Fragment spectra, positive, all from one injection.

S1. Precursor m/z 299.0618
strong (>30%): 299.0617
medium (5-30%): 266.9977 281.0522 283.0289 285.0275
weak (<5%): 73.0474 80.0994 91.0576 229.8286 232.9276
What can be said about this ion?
Likely metal adduct ion. (p = 0.52). Eluted at 0.5 min.

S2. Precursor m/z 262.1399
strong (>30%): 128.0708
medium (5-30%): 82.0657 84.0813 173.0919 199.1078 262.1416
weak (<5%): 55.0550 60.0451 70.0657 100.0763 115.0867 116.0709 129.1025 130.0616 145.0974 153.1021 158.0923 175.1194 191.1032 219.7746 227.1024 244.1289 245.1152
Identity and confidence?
[M+H]+ of C10H19N3O5; a weak lead is CC(NC(=O)C(N)CCCC(N)C(=O)O)C(=O)O or something close to it. (p = 0.54). Eluted at 0.8 min.
Fragment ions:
- 262.1416 C10H20N3O5+ precursor
- 199.1078 C9H15N2O3+ (CH5NO2 lost)
- 173.0919 C7H13N2O3+ (C3H7NO2 lost)
- 128.0708 C6H10NO2+ (C4H10N2O3 lost)
- 84.0813 C5H10N+ (C5H10N2O5 lost)
- 82.0657 C5H8N+ (C5H12N2O5 lost)
Structure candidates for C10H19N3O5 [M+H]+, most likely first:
- CC(NC(=O)C(N)CCCC(N)C(=O)O)C(=O)O 0.54
- none of these 0.46

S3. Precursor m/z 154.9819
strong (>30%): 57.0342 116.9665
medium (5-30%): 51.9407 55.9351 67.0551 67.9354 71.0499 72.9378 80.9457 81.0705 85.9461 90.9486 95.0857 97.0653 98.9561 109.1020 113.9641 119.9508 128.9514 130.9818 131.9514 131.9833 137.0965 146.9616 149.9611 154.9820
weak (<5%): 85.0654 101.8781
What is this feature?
Likely inorganic or metal-containing ion. (p = 0.80). Eluted at 0.4 min.

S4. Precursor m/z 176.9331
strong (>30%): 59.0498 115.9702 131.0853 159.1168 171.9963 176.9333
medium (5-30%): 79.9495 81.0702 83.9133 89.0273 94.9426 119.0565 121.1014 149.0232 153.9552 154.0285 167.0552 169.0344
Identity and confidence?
No formula scored well. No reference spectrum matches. Eluted at 0.4 min.

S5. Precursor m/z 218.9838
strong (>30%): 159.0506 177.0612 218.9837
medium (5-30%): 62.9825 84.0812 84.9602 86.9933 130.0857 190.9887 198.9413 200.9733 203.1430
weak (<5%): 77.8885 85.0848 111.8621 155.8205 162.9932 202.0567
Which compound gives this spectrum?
Likely inorganic or metal-containing ion. This scan alone may not settle the call. (p = 0.78). Eluted at 0.8 min.

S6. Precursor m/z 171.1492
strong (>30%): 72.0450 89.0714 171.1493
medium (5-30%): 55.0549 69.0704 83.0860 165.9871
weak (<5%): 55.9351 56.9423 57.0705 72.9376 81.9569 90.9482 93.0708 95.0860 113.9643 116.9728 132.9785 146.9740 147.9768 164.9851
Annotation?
Likely formula C9H18N2O ([M+H]+, ion C9H19N2O+). (p = 0.88). Eluted at 0.4 min.
Fragment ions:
- 171.1493 C9H19N2O+ precursor
- 89.0714 C3H9N2O+ (C6H10 lost)
- 83.0860 C6H11+ (C3H8N2O lost)
- 72.0450 C3H6NO+ (C6H13N lost)
- 69.0704 C5H9+ (C4H10N2O lost)
- 55.0549 C4H7+ (C5H12N2O lost)
Structure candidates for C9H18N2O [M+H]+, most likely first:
- 3-Cyclohexyl-1,1-dimethylurea, CN(C)C(=O)NC1CCCCC1 0.27
- none of these 0.73

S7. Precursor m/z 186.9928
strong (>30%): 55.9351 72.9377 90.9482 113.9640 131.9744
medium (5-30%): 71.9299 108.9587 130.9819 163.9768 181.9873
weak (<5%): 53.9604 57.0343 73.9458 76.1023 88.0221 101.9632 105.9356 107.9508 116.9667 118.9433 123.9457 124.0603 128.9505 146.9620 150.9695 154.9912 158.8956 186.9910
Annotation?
Likely inorganic or metal-containing ion. (p = 0.80). Eluted at 0.4 min.

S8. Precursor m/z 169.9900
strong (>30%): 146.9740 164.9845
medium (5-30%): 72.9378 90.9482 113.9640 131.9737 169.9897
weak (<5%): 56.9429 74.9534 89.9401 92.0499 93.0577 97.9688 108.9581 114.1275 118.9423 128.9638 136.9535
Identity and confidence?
Likely inorganic or metal-containing ion. (p = 0.80). Eluted at 0.4 min.

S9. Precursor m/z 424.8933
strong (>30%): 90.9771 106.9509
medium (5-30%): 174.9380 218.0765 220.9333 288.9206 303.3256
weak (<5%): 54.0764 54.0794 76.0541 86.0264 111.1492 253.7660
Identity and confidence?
Likely inorganic or metal-containing ion. (p = 0.80). Eluted at 0.9 min.

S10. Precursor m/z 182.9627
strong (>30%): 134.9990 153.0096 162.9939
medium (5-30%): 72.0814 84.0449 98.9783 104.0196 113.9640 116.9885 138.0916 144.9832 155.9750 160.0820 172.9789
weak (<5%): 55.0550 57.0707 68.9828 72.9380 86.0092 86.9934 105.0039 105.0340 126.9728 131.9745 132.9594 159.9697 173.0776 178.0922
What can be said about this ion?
Likely inorganic or metal-containing ion. This scan alone may not settle the call. (p = 0.78). Eluted at 0.8 min.

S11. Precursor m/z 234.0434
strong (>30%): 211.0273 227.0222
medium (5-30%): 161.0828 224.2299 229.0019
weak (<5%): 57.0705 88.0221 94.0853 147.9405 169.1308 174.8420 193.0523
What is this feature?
Reads as calcium adduct ion (CaC10H12NO3+). (p = 0.56). Eluted at 0.1 min.

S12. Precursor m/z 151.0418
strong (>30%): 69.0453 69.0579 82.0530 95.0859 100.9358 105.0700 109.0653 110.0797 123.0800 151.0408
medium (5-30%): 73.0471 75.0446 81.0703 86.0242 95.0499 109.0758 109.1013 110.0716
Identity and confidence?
Small ions: 95.0499 C6H7O+, 75.0446 C3H7O2+. No formula scored well. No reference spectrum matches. Eluted at 0.2 min.

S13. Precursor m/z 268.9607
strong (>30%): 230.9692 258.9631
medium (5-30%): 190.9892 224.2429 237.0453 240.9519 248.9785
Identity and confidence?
Likely inorganic or metal-containing ion. (p = 0.80). Eluted at 0.8 min.

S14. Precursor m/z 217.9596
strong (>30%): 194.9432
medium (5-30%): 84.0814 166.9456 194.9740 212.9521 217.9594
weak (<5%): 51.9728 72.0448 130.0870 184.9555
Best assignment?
Likely inorganic or metal-containing ion. (p = 0.80). Eluted at 0.8 min.

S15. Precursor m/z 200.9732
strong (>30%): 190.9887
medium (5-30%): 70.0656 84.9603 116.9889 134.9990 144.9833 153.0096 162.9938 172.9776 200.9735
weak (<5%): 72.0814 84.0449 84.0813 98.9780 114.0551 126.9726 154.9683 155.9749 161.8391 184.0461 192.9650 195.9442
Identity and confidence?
Reads as calcium adduct ion (CaC8H3NO3+). (p = 0.93). Eluted at 0.8 min.

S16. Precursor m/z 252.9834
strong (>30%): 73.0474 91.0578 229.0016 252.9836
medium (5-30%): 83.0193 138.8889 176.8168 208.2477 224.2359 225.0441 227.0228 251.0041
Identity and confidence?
Likely metal adduct ion. (p = 0.91). Eluted at 0.3 min.

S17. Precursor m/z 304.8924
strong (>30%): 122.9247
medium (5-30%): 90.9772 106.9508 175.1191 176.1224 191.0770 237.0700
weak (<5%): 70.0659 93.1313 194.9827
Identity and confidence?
Likely inorganic or metal-containing ion. (p = 0.80). Eluted at 0.9 min.

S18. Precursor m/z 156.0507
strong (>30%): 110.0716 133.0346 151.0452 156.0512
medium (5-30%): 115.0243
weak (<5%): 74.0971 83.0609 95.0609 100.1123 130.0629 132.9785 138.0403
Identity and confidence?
Reads as magnesium adduct ion (MgC5H10NO3+). (p = 0.52). Eluted at 0.8 min.

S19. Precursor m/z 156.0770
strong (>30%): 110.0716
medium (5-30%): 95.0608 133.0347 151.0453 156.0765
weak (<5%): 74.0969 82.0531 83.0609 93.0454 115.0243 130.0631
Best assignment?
[M+H]+ of C6H9N3O2, probably histidine, NC(Cc1c[nH]cn1)C(=O)O. (p = 0.87). Eluted at 0.8 min.
Fragment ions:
- 156.0765 C6H10N3O2+ precursor
- 110.0716 C5H8N3+ histidine immonium
- 95.0608 C5H7N2+ (CH3NO2 lost)
Structure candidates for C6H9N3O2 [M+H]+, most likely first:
- histidine, NC(Cc1c[nH]cn1)C(=O)O 0.87
- none of these 0.13

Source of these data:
Organism or sample type: Trichormus variabilis ATCC 29413
Instrument: Q Exactive HF
Sample: method: C18 reverse phase, positive ESI, Q Exactive HF
Dataset: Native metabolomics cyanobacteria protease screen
